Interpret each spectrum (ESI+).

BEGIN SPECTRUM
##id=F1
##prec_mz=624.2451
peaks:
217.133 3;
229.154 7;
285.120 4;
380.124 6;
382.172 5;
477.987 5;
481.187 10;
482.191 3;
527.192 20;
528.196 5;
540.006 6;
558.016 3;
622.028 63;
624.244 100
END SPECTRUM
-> Likely formula C29H39N5O7S ([M+Na]+, ion C29H39N5NaO7S+). Retention time: 4.0 min.

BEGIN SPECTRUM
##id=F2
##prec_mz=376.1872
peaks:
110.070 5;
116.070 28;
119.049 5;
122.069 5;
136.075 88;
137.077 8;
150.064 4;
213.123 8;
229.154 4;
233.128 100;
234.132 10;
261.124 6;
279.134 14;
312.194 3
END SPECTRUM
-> Tentatively Pro-Tyr-Pro, O=C(NC(Cc1ccc(O)cc1)C(=O)N1CCCC1C(=O)O)C1CCCN1 or a related isomer (C19H25N3O5, [M+H]+). Retention time: 2.2 min.
Ranked candidates for C19H25N3O5 [M+H]+: Pro-Tyr-Pro, O=C(NC(Cc1ccc(O)cc1)C(=O)N1CCCC1C(=O)O)C1CCCN1 (0.62) | Tyr-Pro-Pro, NC(Cc1ccc(O)cc1)C(=O)N1CCCC1C(=O)N1CCCC1C(=O)O (0.08) | other (0.30)
Peak assignments: 279.134 C14H19N2O4+ (C5H7NO lost) | 261.124 C14H17N2O3+ (C5H9NO2 lost) | 233.128 C13H17N2O2+ (C6H9NO3 lost) | 213.123 C10H17N2O3+ (C9H9NO2 lost) | 136.075 C8H10NO+ | 119.049 C8H7O+ | 116.070 C5H10NO2+ | 110.070 C5H8N3+

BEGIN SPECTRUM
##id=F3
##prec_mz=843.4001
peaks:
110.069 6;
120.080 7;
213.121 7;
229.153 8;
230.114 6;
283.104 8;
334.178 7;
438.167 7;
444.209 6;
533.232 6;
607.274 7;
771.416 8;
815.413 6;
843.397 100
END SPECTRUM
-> Likely formula C41H56N8O10 ([M+Na]+, ion C41H56N8NaO10+). Another ion of the same compound would help confirm this. Retention time: 4.5 min.
Peak assignments: 843.397 C41H56N8NaO10+ precursor | 815.413 C40H56N8NaO9+ (CO lost) | 110.069 C3H9N3Na+

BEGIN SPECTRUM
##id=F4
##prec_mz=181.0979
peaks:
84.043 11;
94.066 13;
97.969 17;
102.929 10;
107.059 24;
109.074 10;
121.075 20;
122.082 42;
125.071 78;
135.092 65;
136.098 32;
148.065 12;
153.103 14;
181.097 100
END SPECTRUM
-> Tentative composition C9H13N2O2+. Retention time: 2.7 min.
Peak assignments: 181.097 C9H13N2O2+ precursor | 153.103 C8H13N2O+ (CO lost) | 135.092 C8H11N2+ (CH2O2 lost) | 125.071 C6H9N2O+ (C3H4O lost) | 121.075 C7H9N2+ (C2H4O2 lost) | 107.059 C6H7N2+ (C3H6O2 lost) | 94.066 C6H8N+ (C3H5NO2 lost) | 84.043 C4H6NO+ (C5H7NO lost)

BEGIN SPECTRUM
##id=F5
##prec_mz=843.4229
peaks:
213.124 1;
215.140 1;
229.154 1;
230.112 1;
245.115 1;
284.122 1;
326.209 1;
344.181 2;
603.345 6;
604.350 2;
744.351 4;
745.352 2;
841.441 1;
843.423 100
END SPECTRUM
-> Likely formula C38H60N8O12 ([M+Na]+, ion C38H60N8NaO12+). Another ion of the same compound would help confirm this. Retention time: 3.8 min.

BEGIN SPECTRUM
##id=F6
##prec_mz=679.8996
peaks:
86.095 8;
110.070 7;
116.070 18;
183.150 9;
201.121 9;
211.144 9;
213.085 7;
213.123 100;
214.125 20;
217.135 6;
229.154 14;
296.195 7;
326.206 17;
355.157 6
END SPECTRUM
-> Low-mass fragments fit 116.070 C5H10NO2+, 86.095 C5H12N+. Retention time: 4.0 min.

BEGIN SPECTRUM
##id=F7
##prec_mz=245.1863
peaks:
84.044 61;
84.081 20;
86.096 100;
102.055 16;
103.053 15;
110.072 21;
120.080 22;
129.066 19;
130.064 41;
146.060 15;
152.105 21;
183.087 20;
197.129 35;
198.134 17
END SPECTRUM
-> Likely formula C12H24N2O3 ([M+H]+, ion C12H25N2O3+). A better scan would help confirm this. Retention time: 2.6 min.
Peak assignments: 197.129 C10H17N2O2+ (C2H8O lost) | 130.064 C9H8N+ (C3H17NO3 lost) | 129.066 C5H9N2O2+ (C7H16O lost) | 120.080 C8H10N+ (C4H15NO3 lost) | 103.053 C8H7+ (C4H18N2O3 lost) | 102.055 C4H8NO2+ (C8H17NO lost) | 86.096 C5H12N+ (C7H13NO3 lost) | 84.081 C5H10N+ (C7H15NO3 lost) | 84.044 C4H6NO+ (C8H19NO2 lost)

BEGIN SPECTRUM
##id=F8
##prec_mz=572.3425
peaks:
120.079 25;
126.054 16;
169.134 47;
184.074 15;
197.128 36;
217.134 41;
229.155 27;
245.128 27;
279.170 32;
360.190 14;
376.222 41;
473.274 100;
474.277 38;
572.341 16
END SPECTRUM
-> Tentatively CC(C)CC(NC(=O)C(Cc1ccccc1)NC(=O)C1CCCN1C(=O)C1CCCN1C(=O)C(N)C(C)C)C(=O)O or a related isomer (C30H45N5O6, [M+H]+). Retention time: 3.9 min.
Ranked candidates for C30H45N5O6 [M+H]+: CC(C)CC(NC(=O)C(Cc1ccccc1)NC(=O)C1CCCN1C(=O)C1CCCN1C(=O)C(N)C(C)C)C(=O)O (0.53) | CCC(C)C(NC(=O)C(Cc1ccccc1)NC(=O)C1CCCN1C(=O)C1CCCN1C(=O)C(N)C(C)C)C(=O)O (in silico) (0.05) | other (0.42)
Peak assignments: 572.341 C30H46N5O6+ precursor | 473.274 C25H37N4O5+ (C5H9NO lost) | 245.128 C14H17N2O2+ | 229.155 C11H21N2O3+ | 217.134 C13H17N2O+ | 197.128 C10H17N2O2+ | 169.134 C9H17N2O+ | 126.054 C6H8NO2+ | 120.079 C8H10N+

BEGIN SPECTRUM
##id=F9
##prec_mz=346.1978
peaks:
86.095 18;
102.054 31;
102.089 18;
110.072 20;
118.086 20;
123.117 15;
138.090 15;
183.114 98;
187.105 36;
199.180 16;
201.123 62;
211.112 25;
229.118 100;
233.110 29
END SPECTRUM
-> Tentative composition C15H28N3O6+. Retention time: 2.1 min.
Ranked candidates for C15H27N3O6 [M+H]+: Leu-Asp-Val, CC(C)CC(N)C(=O)NC(CC(=O)O)C(=O)NC(C(=O)O)C(C)C (0.20) | Glu-Val-Val, CC(C)C(NC(=O)C(NC(=O)C(N)CCC(=O)O)C(C)C)C(=O)O (0.15) | other (0.65)
Peak assignments: 229.118 C10H17N2O4+ (C5H11NO2 lost) | 201.123 C9H17N2O3+ (C6H11NO3 lost) | 199.180 C11H23N2O+ (C4H5NO5 lost) | 183.114 C9H15N2O2+ (C6H13NO4 lost) | 138.090 C8H12NO+ | 123.117 C9H15+ | 118.086 C5H12NO2+ | 110.072 C5H8N3+ | 102.054 C4H8NO2+ | 86.095 C5H12N+

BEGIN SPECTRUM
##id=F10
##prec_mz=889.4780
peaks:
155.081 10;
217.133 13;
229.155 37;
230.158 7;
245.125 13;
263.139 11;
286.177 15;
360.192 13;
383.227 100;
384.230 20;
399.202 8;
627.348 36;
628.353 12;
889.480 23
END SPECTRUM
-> Tentatively CCC(C)C(NC(=O)C1CCCN1C(=O)CNC(=O)C1CCCN1C(=O)C(Cc1ccccc1)NC(=O)C1CCCN1C(=O)C(Cc1ccc(O)cc1)NC(=O)C(N)C(C)C)C(=O)O or a related isomer (C46H64N8O10, [M+H]+). Retention time: 4.1 min.
Ranked candidates for C46H64N8O10 [M+H]+: CCC(C)C(NC(=O)C1CCCN1C(=O)CNC(=O)C1CCCN1C(=O)C(Cc1ccccc1)NC(=O)C1CCCN1C(=O)C(Cc1ccc(O)cc1)NC(=O)C(N)C(C)C)C(=O)O (0.38) | other (0.62)
Peak assignments: 889.480 C46H65N8O10+ precursor | 229.155 C11H21N2O3+ | 217.133 C13H17N2O+ | 155.081 C7H11N2O2+

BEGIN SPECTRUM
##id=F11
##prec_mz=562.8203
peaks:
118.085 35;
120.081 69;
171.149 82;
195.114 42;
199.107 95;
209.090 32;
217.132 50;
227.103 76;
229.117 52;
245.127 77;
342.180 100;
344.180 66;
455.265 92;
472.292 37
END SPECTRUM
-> Low-mass fragments fit 118.085 C5H12NO2+. Retention time: 4.1 min.

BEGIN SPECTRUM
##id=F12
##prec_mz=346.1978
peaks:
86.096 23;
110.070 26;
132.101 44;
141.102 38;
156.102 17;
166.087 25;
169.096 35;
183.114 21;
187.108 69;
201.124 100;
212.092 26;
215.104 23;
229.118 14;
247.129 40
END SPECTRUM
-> Likely formula C15H27N3O6 ([M+H]+, ion C15H28N3O6+). Retention time: 2.8 min.
Ranked candidates for C15H27N3O6 [M+H]+: Val-Asp-Leu, CC(C)CC(NC(=O)C(CC(=O)O)NC(=O)C(N)C(C)C)C(=O)O (0.11) | other (0.89)
Peak assignments: 247.129 C10H19N2O5+ (C5H9NO lost) | 229.118 C10H17N2O4+ (C5H11NO2 lost) | 215.104 C9H15N2O4+ (C6H13NO2 lost) | 212.092 C10H14NO4+ (C5H14N2O2 lost) | 201.124 C9H17N2O3+ (C6H11NO3 lost) | 187.108 C8H15N2O3+ (C7H13NO3 lost) | 183.114 C9H15N2O2+ (C6H13NO4 lost) | 169.096 C8H13N2O2+ (C7H15NO4 lost) | 166.087 C9H12NO2+ (C6H16N2O4 lost) | 156.102 C8H14NO2+ (C7H14N2O4 lost) | 141.102 C7H13N2O+ | 132.101 C6H14NO2+ | 110.070 C5H8N3+ | 86.096 C5H12N+

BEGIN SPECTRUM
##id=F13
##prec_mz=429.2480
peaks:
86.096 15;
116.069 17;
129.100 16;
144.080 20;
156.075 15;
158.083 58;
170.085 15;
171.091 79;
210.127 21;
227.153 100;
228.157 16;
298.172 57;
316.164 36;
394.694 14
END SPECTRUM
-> Likely formula C23H32N4O4 ([M+H]+, ion C23H33N4O4+). Retention time: 4.4 min.
Peak assignments: 316.164 C17H22N3O3+ (C6H11NO lost) | 210.127 C15H16N+ | 171.091 C11H11N2+ | 156.075 C6H10N3O2+ | 144.080 C10H10N+ | 86.096 C5H12N+

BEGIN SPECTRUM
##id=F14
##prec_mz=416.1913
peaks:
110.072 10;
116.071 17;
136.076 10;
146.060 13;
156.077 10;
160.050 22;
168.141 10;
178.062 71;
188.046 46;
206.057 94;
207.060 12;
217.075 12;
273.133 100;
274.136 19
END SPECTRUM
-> Likely formula C20H25N5O5 ([M+H]+, ion C20H26N5O5+). Class: Carboxylic acids and derivatives. A better scan would help confirm this. Retention time: 4.2 min.
Peak assignments: 273.133 C14H17N4O2+ (C6H9NO3 lost) | 217.075 C15H9N2+ (C5H17N3O5 lost) | 206.057 C9H8N3O3+ | 188.046 C9H6N3O2+ | 178.062 C8H8N3O2+ | 160.050 C8H6N3O+ | 156.077 C6H10N3O2+ | 146.060 C9H8NO+ | 136.076 C8H10NO+ | 116.071 C5H10NO2+ | 110.072 C5H8N3+

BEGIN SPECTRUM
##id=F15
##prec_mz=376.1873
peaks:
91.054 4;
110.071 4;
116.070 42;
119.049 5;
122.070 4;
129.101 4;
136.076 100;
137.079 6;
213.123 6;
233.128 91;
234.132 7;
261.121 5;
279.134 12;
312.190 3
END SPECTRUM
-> Tentatively Pro-Tyr-Pro, O=C(NC(Cc1ccc(O)cc1)C(=O)N1CCCC1C(=O)O)C1CCCN1 or a related isomer (C19H25N3O5, [M+H]+). Retention time: 2.1 min.
Ranked candidates for C19H25N3O5 [M+H]+: Pro-Tyr-Pro, O=C(NC(Cc1ccc(O)cc1)C(=O)N1CCCC1C(=O)O)C1CCCN1 (0.62) | Tyr-Pro-Pro, NC(Cc1ccc(O)cc1)C(=O)N1CCCC1C(=O)N1CCCC1C(=O)O (0.08) | other (0.30)
Peak assignments: 279.134 C14H19N2O4+ (C5H7NO lost) | 261.121 C14H17N2O3+ (C5H9NO2 lost) | 233.128 C13H17N2O2+ (C6H9NO3 lost) | 213.123 C10H17N2O3+ (C9H9NO2 lost) | 136.076 C8H10NO+ | 129.101 C6H13N2O+ | 122.070 C6H8N3+ | 119.049 C8H7O+ | 116.070 C5H10NO2+ | 110.071 C5H8N3+

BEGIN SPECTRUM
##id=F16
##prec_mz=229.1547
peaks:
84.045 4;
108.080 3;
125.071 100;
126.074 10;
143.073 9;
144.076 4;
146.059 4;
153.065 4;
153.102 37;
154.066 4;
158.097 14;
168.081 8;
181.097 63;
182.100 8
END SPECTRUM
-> Tentative composition C11H21N2O3+. Possibly formed in the source. Retention time: 2.5 min.
Peak assignments: 181.097 C9H13N2O2+ (C2H8O lost) | 158.097 C11H12N+ (H9NO3 lost) | 153.102 C8H13N2O+ (C3H8O2 lost) | 125.071 C6H9N2O+ (C5H12O2 lost) | 84.045 C4H6NO+ (C7H15NO2 lost)

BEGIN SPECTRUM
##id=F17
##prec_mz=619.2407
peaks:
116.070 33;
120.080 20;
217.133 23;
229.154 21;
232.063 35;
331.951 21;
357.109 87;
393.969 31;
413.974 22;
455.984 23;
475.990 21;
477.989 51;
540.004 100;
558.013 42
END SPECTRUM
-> Likely formula C29H38N4O9S ([M+H]+, ion C29H39N4O9S+). Much of the strong signal is not assigned to this ion. Retention time: 4.3 min.

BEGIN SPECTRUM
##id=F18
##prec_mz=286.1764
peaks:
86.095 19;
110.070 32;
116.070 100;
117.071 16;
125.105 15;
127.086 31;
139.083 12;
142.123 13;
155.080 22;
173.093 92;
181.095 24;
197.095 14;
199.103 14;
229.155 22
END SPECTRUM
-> Likely formula C13H23N3O4 ([M+H]+, ion C13H24N3O4+). Retention time: 2.0 min.
Ranked candidates for C13H23N3O4 [M+H]+: CC(C)CC(N)C(=O)NCC(=O)N1CCCC1C(=O)O (0.29) | Ile-Gly-Pro, CCC(C)C(N)C(=O)NCC(=O)N1CCCC1C(=O)O (0.22) | other (0.49)
Peak assignments: 229.155 C11H21N2O3+ (C2H3NO lost) | 181.095 C9H13N2O2+ (C4H11NO2 lost) | 173.093 C7H13N2O3+ (C6H11NO lost) | 155.080 C7H11N2O2+ (C6H13NO2 lost) | 142.123 C8H16NO+ (C5H8N2O3 lost) | 127.086 C6H11N2O+ (C7H13NO3 lost) | 116.070 C5H10NO2+ (C8H14N2O2 lost) | 110.070 C5H8N3+ (C8H16O4 lost) | 86.095 C5H12N+

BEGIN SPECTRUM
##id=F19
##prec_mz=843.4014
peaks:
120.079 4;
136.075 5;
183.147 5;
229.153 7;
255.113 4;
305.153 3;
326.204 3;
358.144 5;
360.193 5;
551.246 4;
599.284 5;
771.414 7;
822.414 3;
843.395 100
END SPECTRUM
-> Tentative composition C41H56N8NaO10+. Another ion of the same compound would help confirm this. Retention time: 4.5 min.
Peak assignments: 843.395 C41H56N8NaO10+ precursor | 183.147 C8H20N2NaO+ | 136.075 C8H10NO+ | 120.079 C6H11NNa+

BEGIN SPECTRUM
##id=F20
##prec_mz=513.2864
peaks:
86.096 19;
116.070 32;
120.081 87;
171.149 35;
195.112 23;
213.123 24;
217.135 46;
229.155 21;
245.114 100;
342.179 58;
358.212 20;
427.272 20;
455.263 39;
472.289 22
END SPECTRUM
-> Low-mass fragments fit 116.070 C5H10NO2+, 86.096 C5H12N+. Retention time: 3.9 min.

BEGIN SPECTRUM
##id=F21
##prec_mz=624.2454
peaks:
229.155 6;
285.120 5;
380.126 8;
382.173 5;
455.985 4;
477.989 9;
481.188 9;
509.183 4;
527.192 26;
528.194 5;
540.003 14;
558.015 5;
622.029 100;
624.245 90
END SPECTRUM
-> Likely formula C29H39N5O7S ([M+Na]+, ion C29H39N5NaO7S+). Retention time: 4.0 min.

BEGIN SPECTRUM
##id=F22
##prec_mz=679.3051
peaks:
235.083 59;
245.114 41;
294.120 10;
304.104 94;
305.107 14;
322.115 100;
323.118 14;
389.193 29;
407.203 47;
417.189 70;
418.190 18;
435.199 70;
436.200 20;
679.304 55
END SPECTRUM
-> Unknown. Retention time: 2.6 min.

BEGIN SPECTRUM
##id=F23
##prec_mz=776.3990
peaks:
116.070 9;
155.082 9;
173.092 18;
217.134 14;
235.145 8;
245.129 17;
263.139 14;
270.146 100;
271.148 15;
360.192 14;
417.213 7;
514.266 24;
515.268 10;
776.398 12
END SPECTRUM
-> Tentatively CC(C)C(N)C(=O)NC(Cc1ccc(O)cc1)C(=O)N1CCCC1C(=O)NC(Cc1ccccc1)C(=O)N1CCCC1C(=O)NCC(=O)N1CCCC1C(=O)O or a related isomer (C40H53N7O9, [M+H]+). Class: Carboxylic acids and derivatives. Retention time: 3.7 min.
Ranked candidates for C40H53N7O9 [M+H]+: CC(C)C(N)C(=O)NC(Cc1ccc(O)cc1)C(=O)N1CCCC1C(=O)NC(Cc1ccccc1)C(=O)N1CCCC1C(=O)NCC(=O)N1CCCC1C(=O)O (0.10) | CC(C)C(NC(=O)C(N)Cc1ccc(O)cc1)C(=O)N1CCCC1C(=O)NC(Cc1ccccc1)C(=O)N1CCCC1C(=O)NCC(=O)N1CCCC1C(=O)O (in silico) (0.03) | other (0.87)
Peak assignments: 776.398 C40H54N7O9+ precursor | 263.139 C14H19N2O3+ | 245.129 C14H17N2O2+ | 235.145 C13H19N2O2+ | 217.134 C13H17N2O+ | 173.092 C7H13N2O3+ | 155.082 C7H11N2O2+ | 116.070 C5H10NO2+

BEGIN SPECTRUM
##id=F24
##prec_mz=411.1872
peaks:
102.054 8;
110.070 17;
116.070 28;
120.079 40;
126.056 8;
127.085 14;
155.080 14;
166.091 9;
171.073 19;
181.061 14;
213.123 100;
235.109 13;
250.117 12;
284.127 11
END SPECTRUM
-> Low-mass fragments fit 116.070 C5H10NO2+, 102.054 C4H8NO2+. Retention time: 2.1 min.

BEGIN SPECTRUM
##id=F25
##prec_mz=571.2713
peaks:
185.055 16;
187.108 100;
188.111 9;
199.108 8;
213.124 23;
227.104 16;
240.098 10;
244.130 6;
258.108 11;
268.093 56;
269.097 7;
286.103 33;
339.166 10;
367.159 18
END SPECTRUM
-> Likely formula C24H38N6O10 ([M+H]+, ion C24H39N6O10+). Retention time: 2.4 min.
Peak assignments: 286.103 C11H16N3O6+ | 268.093 C11H14N3O5+ | 258.108 C10H16N3O5+ | 244.130 C10H18N3O4+ | 240.098 C10H14N3O4+ | 213.124 C10H17N2O3+ | 199.108 C9H15N2O3+ | 187.108 C8H15N2O3+

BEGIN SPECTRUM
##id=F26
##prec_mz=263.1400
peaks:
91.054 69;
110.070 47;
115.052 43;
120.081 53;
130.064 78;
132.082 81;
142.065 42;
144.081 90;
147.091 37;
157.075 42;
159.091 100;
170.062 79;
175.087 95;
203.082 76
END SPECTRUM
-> Tentative composition C14H19N2O3+. Retention time: 1.9 min.
Peak assignments: 203.082 C11H11N2O2+ (C3H8O lost) | 175.087 C10H11N2O+ (C4H8O2 lost) | 170.062 C11H8NO+ (C3H11NO2 lost) | 159.091 C10H11N2+ (C4H8O3 lost) | 157.075 C10H9N2+ (C4H10O3 lost) | 147.091 C9H11N2+ (C5H8O3 lost) | 144.081 C10H10N+ (C4H9NO3 lost) | 142.065 C10H8N+ (C4H11NO3 lost) | 132.082 C9H10N+ (C5H9NO3 lost) | 130.064 C9H8N+ (C5H11NO3 lost) | 120.081 C8H10N+ (C6H9NO3 lost) | 115.052 C9H7+ (C5H12N2O3 lost) | 91.054 C7H7+ (C7H12N2O3 lost)

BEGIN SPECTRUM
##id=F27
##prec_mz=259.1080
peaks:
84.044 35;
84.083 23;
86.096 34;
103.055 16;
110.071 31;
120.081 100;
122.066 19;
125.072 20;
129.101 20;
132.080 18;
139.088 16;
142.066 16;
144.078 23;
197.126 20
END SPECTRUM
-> Tentative composition C14H15N2O3+. Retention time: 2.0 min.
Peak assignments: 142.066 C10H8N+ (C4H7NO3 lost) | 139.088 C7H11N2O+ (C7H4O2 lost) | 132.080 C9H10N+ (C5H5NO3 lost) | 125.072 C6H9N2O+ (C8H6O2 lost) | 120.081 C8H10N+ (C6H5NO3 lost) | 103.055 C8H7+ (C6H8N2O3 lost) | 84.083 C5H10N+ (C9H5NO3 lost) | 84.044 C4H6NO+ (C10H9NO2 lost)

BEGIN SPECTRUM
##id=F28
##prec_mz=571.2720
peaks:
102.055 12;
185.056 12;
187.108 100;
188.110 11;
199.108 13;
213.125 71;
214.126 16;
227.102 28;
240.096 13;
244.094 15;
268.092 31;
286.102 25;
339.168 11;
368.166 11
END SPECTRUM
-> Likely formula C24H38N6O10 ([M+H]+, ion C24H39N6O10+). A better scan would help confirm this. Retention time: 2.2 min.
Peak assignments: 368.166 C13H26N3O9+ | 244.094 C9H14N3O5+ | 213.125 C10H17N2O3+ | 199.108 C9H15N2O3+ | 187.108 C8H15N2O3+ | 102.055 C4H8NO2+

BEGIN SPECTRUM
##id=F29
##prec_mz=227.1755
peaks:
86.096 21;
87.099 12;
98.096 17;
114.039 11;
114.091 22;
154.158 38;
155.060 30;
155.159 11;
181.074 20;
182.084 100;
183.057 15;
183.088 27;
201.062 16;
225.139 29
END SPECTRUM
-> The ion is C12H23N2O2+. A better scan would help confirm this. Much of the strong signal is not assigned to this ion. Retention time: 3.9 min.

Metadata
Source given for the study: environmental samples
MS platform: maXis
Preparation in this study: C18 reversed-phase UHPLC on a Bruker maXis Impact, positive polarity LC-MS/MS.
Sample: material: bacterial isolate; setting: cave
Data set: Cave Bacteria Metabolic Profiling
Repository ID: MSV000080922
